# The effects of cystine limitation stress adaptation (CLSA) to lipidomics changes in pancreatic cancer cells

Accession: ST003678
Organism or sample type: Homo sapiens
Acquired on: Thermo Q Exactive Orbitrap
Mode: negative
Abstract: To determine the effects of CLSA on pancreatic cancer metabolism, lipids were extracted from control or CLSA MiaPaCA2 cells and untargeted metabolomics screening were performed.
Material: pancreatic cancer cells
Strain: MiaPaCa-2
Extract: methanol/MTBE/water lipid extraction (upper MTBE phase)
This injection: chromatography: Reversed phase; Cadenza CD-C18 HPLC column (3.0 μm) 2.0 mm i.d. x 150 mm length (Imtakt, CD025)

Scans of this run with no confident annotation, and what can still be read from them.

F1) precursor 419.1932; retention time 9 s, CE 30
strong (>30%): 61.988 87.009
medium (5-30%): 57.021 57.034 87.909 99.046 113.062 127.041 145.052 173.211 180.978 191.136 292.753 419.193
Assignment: Probably not a sample metabolite as such: magnesium adduct ion, MgC18H34NO6Cl-.

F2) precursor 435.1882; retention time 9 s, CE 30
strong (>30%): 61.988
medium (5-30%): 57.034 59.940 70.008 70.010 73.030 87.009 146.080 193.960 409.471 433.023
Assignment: By mass alone: 87.009 C3H3O3-, 73.030 C3H5O2-, 57.034 C3H5O-.

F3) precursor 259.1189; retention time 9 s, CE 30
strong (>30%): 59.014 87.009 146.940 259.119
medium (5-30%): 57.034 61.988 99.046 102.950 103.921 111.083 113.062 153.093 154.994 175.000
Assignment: Tentative composition C12H19O6-. This scan alone may not settle the call. The spectrum may be mixed.
